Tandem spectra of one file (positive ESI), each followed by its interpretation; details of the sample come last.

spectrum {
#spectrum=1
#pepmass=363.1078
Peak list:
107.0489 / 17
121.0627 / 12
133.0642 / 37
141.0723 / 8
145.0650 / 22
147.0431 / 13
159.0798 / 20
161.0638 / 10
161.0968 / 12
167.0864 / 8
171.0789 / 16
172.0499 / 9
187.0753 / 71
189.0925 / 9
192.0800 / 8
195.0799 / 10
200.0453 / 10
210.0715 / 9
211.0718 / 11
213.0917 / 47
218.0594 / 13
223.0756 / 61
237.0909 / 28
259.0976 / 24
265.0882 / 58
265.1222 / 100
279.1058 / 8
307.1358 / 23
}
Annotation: Best ion formula, uncertain: C18H19O8+. Observed at 4.3 min.

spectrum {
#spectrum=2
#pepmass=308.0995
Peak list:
92.0492 / 16 "C6H6N+"
108.0442 / 34 "C6H6NO+"
110.0597 / 4
127.0500 / 3
133.0641 / 18 "C9H9O+"
141.0520 / 4
154.0614 / 11 "C6H8N3O2+"
155.0698 / 8 "C8H11O3+"
156.0115 / 41
156.0770 / 100 "C6H10N3O2+"
157.0802 / 4
173.0588 / 8
218.0236 / 9
225.0446 / 4
230.0811 / 4
245.1045 / 11
249.0442 / 5
267.0552 / 8
}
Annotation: Best ion formula, uncertain: C12H14N5O5+. Confidence 0.66. Observed at 4.4 min.

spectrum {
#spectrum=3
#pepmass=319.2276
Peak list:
105.0698 / 12 "C8H9+"
107.0857 / 25 "C8H11+"
109.1008 / 10 "C8H13+"
119.0855 / 35 "C9H11+"
121.1020 / 24
131.0866 / 11
133.1006 / 37 "C10H13+"
135.1161 / 19 "C10H15+"
143.0863 / 12
145.1014 / 44 "C11H13+"
147.1169 / 54 "C11H15+"
157.0998 / 19
159.1168 / 40 "C12H15+"
161.1333 / 26
171.1159 / 29 "C13H15+"
173.1333 / 27
175.1489 / 100
176.1521 / 15
185.1328 / 26 "C14H17+"
187.1487 / 22 "C14H19+"
189.1632 / 48 "C14H21+"
190.1713 / 60 "C14H22+•"
199.1487 / 31 "C15H19+"
201.1658 / 11
231.1397 / 16
241.1969 / 44
259.1704 / 13
301.2167 / 48 "C20H29O2+ (loss of H2O)"
}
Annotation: Composition C20H31O3+; not identified further. Confidence 1.00. Observed at 4.7 min.

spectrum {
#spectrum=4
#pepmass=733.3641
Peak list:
85.0276 / 19 "C4H5O2+"
105.0183 / 22 "C3H5O4+"
109.0290 / 9 "C6H5O2+"
127.0385 / 50 "C6H7O3+"
135.1163 / 13 "C10H15+"
145.0491 / 60 "C6H9O4+"
147.1157 / 11 "C11H15+"
159.1176 / 10
161.1331 / 9 "C12H17+"
163.0606 / 16 "C6H11O5+"
173.1336 / 12
175.1504 / 10
187.1498 / 10
189.1633 / 35 "C14H21+"
191.1799 / 38 "C14H23+"
201.1648 / 11
207.1768 / 10
213.1660 / 16
231.0517 / 23
241.1984 / 9
249.0605 / 22 "C9H13O8+"
269.2262 / 100 "C20H29+"
270.2289 / 28
287.2376 / 88
288.2411 / 24
305.2476 / 11 "C20H33O2+"
373.2375 / 88 "C23H33O4+"
374.2424 / 24
}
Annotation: Ion C35H57O16+, likely [M+H]+ of C35H56O16; structure open. Class: Prenol lipids. Confidence 0.77. Observed at 4.5 min.

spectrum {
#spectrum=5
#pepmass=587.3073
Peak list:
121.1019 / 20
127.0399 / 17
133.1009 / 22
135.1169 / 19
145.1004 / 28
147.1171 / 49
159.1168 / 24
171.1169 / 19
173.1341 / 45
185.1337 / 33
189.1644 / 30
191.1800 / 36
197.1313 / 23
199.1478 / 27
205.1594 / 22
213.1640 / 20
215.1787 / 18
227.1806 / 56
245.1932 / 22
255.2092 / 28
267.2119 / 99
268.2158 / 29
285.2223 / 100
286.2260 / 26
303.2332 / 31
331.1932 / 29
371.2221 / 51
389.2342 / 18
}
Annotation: Ion C29H47O12+, likely [M+H]+ of C29H46O12; structure open. Observed at 4.5 min.

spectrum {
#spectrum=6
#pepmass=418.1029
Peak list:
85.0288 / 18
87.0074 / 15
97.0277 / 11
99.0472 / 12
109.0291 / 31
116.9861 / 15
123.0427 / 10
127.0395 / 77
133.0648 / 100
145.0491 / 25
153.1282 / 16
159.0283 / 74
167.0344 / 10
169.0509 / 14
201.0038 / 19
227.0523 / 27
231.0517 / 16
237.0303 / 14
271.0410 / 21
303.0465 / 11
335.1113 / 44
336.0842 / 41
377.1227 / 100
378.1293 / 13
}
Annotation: By mass alone: 169.0509 C9H5N4+, 87.0074 C3H3O3+, 85.0288 C4H5O2+. Observed at 4.3 min.

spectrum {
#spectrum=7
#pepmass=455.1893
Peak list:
133.0986 / 5
184.0732 / 6
203.0512 / 8
227.0485 / 5
245.0628 / 21 "C8H14NaO7+"
246.0672 / 4
271.0406 / 6
289.0527 / 100 "C9H14NaO9+"
290.0550 / 13
369.1927 / 4
379.1769 / 11
411.1969 / 28 "C19H32NaO8+ (loss of CO2)"
412.2061 / 6
423.1640 / 54
424.1666 / 13
455.1892 / 57 "precursor"
}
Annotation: Best ion formula, uncertain: C20H32NaO10+. Confidence 0.60. Observed at 4.2 min.

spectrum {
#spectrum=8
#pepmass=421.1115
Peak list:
98.9752 / 3
123.0423 / 3 "C5H8NaO2+"
127.0393 / 6 "C6H7O3+"
135.1159 / 3 "C10H15+"
147.0314 / 3
158.9967 / 4
161.0105 / 3
169.0452 / 3
173.0606 / 4
185.0435 / 3 "C8H9O5+"
207.0331 / 2
219.0184 / 10
227.0521 / 15 "C8H12NaO6+"
237.0271 / 7
259.0953 / 4 "C15H15O4+"
261.0299 / 2
271.0425 / 12 "C9H12NaO8+"
277.0681 / 4 "C12H14NaO6+"
278.0720 / 2
328.0430 / 3
335.1086 / 10 "C15H20NaO7+ (loss of C3H2O3)"
336.0822 / 32
337.0841 / 4
359.1111 / 2
369.0832 / 2
377.1220 / 38
378.1263 / 7
421.1114 / 100 "precursor"
}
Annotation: Ion C18H22NaO10+, likely [M+Na]+ of C18H22O10; structure open. Confidence 0.95. Observed at 4.3 min.

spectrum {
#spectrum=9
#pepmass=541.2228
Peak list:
107.0489 / 100 "C7H7O+"
108.0518 / 9
121.0648 / 3
133.0645 / 74 "C9H9O+"
134.0678 / 8
145.0650 / 11 "C10H9O+"
147.0803 / 13 "C10H11O+"
149.0596 / 37 "C9H9O2+"
150.0629 / 3
159.0807 / 6 "C11H11O+"
173.0963 / 22 "C12H13O+"
199.0757 / 44 "C13H11O2+"
200.0788 / 7
225.0912 / 23 "C15H13O2+"
226.0948 / 4
237.0916 / 5 "C16H13O2+"
241.0863 / 15 "C15H13O3+"
267.1031 / 7
267.1387 / 14
279.1013 / 3
309.1491 / 5 "C20H21O3+"
}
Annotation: Ion C33H33O7+, likely [M+H]+ of C33H32O7; structure open. Confidence 0.87. Observed at 4.3 min.

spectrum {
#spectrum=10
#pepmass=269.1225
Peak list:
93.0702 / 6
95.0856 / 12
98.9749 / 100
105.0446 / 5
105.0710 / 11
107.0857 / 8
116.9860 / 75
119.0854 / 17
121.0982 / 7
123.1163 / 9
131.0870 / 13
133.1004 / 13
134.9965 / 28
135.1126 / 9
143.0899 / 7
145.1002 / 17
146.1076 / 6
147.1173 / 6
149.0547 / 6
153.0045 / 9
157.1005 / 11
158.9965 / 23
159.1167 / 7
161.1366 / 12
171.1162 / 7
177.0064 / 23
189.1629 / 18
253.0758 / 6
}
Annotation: By mass alone: 135.1126 C5H15N2O2+, 107.0857 C8H11+, 95.0856 C7H11+, 93.0702 C7H9+. Observed at 4.7 min.

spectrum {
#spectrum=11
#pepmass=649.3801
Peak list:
85.0289 / 12 "C4H5O2+"
95.0862 / 10 "C7H11+"
109.1015 / 15 "C8H13+"
121.0997 / 12
123.1160 / 8 "C9H15+"
127.0373 / 23
135.1167 / 29 "C10H15+"
137.1330 / 10 "C10H17+"
145.0486 / 59 "C6H9O4+"
149.1325 / 22 "C11H17+"
163.0598 / 27 "C6H11O5+"
163.1487 / 28 "C12H19+"
165.1269 / 7 "C11H17O+"
189.1642 / 12 "C14H21+"
191.1806 / 10
193.1596 / 11
219.1779 / 7
229.1230 / 7
245.2261 / 19 "C18H29+"
247.1324 / 15 "C15H19O3+"
271.2439 / 10
289.2533 / 99
290.2577 / 18
307.2633 / 100 "C20H35O2+"
308.2690 / 23
333.0969 / 9 "C17H17O7+"
337.1053 / 41 "C20H17O5+"
338.1112 / 8
}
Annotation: Ion C32H57O13+, likely [M+H]+ of C32H56O13; structure open. Class: Prenol lipids. Confidence 0.79. Observed at 4.4 min.
Chance of each structure for C32H56O13 [M+H]+: Lyciumoside III, C=CC(C)(CCC=C(C)CCC=C(C)CCC(OC1OC(CO)C(O)C(O)C1O)C(C)(C)O)OC1OC(CO)C(O)C(O)C1O: 14% | C=C1CC(O)C2C(C)(COC3OC(CO)C(O)C(O)C3O)CCCC2(C)C1CCC(C)CCOC1OC(CO)C(O)C(O)C1O: 9% | none of these: 77%

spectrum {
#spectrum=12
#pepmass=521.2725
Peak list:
85.0279 / 3
158.9984 / 3
189.1641 / 4 "C14H21+"
301.2179 / 4
349.2017 / 3
357.1729 / 4
375.1858 / 7
417.1959 / 7
418.2011 / 5
435.2050 / 9
459.2704 / 14 "C25H40NaO6+ (loss of CH2O3)"
460.2784 / 3
477.2891 / 3
503.2611 / 77 "C26H40NaO8+ (loss of H2O)"
504.2665 / 23
505.2703 / 6
519.2266 / 4
521.2728 / 100 "precursor"
}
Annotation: Ion C26H42NaO9+, likely [M+Na]+ of C26H42O9; structure open. Confidence 0.76. Observed at 4.7 min.

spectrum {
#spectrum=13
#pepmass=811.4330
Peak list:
85.0283 / 6 "C4H5O2+"
105.0175 / 8 "C3H5O4+"
109.0283 / 10 "C6H5O2+"
127.0399 / 50
135.1220 / 7
145.0497 / 100 "C6H9O4+"
146.0513 / 7
159.0289 / 23 "C6H7O5+"
163.0599 / 27 "C6H11O5+"
187.0620 / 6
193.0855 / 9 "C11H13O3+"
228.0481 / 8
231.0495 / 61 "C9H11O7+"
241.0849 / 5 "C15H13O3+"
248.0778 / 8
249.0604 / 33 "C9H13O8+"
282.0615 / 6
289.2535 / 25
307.2647 / 12
308.2661 / 6
325.1094 / 6
343.0652 / 15 "C14H15O10+"
369.0814 / 13 "C16H17O10+"
411.0945 / 9
416.1548 / 53 "C33H20+•"
418.1001 / 21
421.1120 / 16 "C20H21O10+"
437.0781 / 7 "C12H21O17+"
}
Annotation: Best ion formula, uncertain: C38H67O18+. Confidence 0.80. Observed at 4.3 min.

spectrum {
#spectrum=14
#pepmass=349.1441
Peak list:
107.0483 / 11 "C7H7O+"
121.0645 / 8 "C8H9O+"
133.0645 / 21 "C9H9O+"
163.0758 / 4
171.0808 / 5 "C12H11O+"
210.0678 / 29 "C14H10O2+•"
211.0755 / 7 "C14H11O2+"
223.0760 / 100 "C15H11O2+"
224.0790 / 18
236.0822 / 3
237.0919 / 50
238.0938 / 7
250.1000 / 5
265.0871 / 49
265.1226 / 92 "C18H17O2+ (loss of C4H4O2)"
266.0916 / 9
266.1258 / 14
279.1030 / 5
307.1339 / 15
}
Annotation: Best ion formula, uncertain: C22H21O4+. Confidence 0.86. Observed at 4.3 min.

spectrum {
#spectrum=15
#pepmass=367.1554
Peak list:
107.0490 / 31 "C7H7O+"
121.0648 / 8 "C8H9O+"
133.0648 / 44 "C9H9O+"
134.0674 / 3
145.0643 / 22 "C10H9O+"
147.0791 / 4
159.0808 / 18 "C11H11O+"
161.0961 / 17 "C11H13O+"
171.0807 / 10 "C12H11O+"
189.0915 / 4
210.0678 / 16 "C14H10O2+•"
211.0767 / 7
213.0915 / 25 "C14H13O2+"
214.0950 / 4
223.0754 / 75 "C15H11O2+"
224.0800 / 14
237.0912 / 32 "C16H13O2+"
238.0948 / 7
250.1013 / 4
255.1016 / 4
265.0871 / 70
265.1224 / 100 "C18H17O2+"
266.0899 / 11
266.1259 / 19
279.1029 / 9
283.1335 / 5 "C18H19O3+ (loss of C4H4O2)"
307.1333 / 25 "C20H19O3+ (loss of C2H4O2)"
308.1360 / 3
}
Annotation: Best ion formula, uncertain: C22H23O5+. Another ion of the same compound would help confirm this. Confidence 0.50. Observed at 4.3 min.

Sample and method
Source given for the study: food metagenome
Mass spectrometer: maXis
Study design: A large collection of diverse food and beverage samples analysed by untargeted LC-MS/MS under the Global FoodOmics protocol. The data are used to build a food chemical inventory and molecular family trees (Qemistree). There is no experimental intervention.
Material: galangal
Method: dilution 1x
Dataset: GFOP - subsets - Qemistree
Keywords: food, global foodomics
